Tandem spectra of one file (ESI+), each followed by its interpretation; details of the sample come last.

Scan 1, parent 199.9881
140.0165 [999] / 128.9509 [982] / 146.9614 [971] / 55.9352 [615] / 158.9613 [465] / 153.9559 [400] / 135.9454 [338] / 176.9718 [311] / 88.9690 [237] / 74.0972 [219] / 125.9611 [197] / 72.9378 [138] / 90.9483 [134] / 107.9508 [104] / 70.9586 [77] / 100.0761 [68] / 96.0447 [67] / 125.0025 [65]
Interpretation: Likely inorganic or metal-containing ion. Retention 293 s.

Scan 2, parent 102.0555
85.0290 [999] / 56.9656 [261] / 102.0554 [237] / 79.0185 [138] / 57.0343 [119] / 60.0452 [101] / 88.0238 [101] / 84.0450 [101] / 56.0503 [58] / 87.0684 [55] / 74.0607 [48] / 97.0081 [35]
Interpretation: Ion C4H8NO2+, likely [M+H]+ of C4H7NO2; structure open. Retention 293 s.
Structure candidates for C4H7NO2 [M+H]+, most likely first: Acetoacetamide, CC(=O)CC(N)=O 0.27; not listed 0.73
Peak assignments: 102.0554: C4H8NO2+ precursor; 85.0290: C4H5O2+ (loss of NH3); 84.0450: C4H6NO+ (loss of H2O); 74.0607: C3H8NO+ (loss of CO); 60.0452: C2H6NO+ (loss of C2H2O); 57.0343: C3H5O+ (loss of CH3NO); 56.0503: C3H6N+ (loss of CH2O2)

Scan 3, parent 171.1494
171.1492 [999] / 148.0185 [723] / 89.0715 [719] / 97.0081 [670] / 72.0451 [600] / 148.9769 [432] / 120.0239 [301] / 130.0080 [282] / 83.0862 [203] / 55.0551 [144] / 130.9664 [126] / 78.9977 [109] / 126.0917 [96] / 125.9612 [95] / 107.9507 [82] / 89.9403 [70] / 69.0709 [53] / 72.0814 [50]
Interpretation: Ion C9H19N2O+, likely [M+H]+ of C9H18N2O; structure open. Retention 294 s.

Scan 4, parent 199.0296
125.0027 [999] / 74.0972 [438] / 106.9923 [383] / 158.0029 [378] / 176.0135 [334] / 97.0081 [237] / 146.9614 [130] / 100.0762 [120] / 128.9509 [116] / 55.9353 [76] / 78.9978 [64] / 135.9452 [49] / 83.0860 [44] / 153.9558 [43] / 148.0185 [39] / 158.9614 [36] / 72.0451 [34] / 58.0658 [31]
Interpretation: Formula: undetermined. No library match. Retention 294 s.

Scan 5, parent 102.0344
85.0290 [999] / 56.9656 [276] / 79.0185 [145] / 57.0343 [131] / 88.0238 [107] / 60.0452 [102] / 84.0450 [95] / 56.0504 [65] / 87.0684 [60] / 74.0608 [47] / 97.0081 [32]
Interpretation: Formula: undetermined. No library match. Retention 295 s.

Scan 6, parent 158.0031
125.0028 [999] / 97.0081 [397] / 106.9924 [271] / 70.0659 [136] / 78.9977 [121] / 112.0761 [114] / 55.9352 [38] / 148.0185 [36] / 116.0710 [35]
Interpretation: Formula: undetermined. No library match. Retention 296 s.

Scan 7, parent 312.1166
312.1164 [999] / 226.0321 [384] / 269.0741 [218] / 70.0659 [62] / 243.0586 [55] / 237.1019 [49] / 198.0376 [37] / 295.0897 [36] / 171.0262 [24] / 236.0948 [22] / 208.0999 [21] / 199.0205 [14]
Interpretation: [M+H]+ of C17H17N3OS; best candidate, uncertain: 6-piperazin-1-ylbenzo[b][1,4]benzothiazepin-2-ol, Oc1ccc2c(c1)Sc1ccccc1C(N1CCNCC1)=N2. Retention 297 s.
Structure candidates for C17H17N3OS [M+H]+, most likely first: 6-piperazin-1-ylbenzo[b][1,4]benzothiazepin-2-ol, Oc1ccc2c(c1)Sc1ccccc1C(N1CCNCC1)=N2 0.68; 6-piperazin-1-ylbenzo[b][1,4]benzothiazepin-9-ol, Oc1ccc2c(c1)Sc1ccccc1N=C2N1CCNCC1 0.05; not listed 0.27
Peak assignments: 312.1164: C17H18N3OS+ precursor; 243.0586: C13H11N2OS+ (loss of C4H7N); 226.0321: C13H8NOS+ (loss of C4H10N2); 198.0376: C12H8NS+; 171.0262: C11H7S+; 70.0659: C4H8N+

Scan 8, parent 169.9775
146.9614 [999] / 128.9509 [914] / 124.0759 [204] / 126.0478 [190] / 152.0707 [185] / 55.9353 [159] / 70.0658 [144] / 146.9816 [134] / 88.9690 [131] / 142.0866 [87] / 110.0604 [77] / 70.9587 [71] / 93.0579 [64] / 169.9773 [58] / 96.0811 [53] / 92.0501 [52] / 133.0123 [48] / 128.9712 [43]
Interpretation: Likely iron adduct ion: FeC4H6N2O2+. Retention 298 s.

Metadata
Organism: Homo sapiens
Study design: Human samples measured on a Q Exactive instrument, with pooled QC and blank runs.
Sample metadata: method: Q Exactive
Title: data grenoble-08-06-2020-blabla
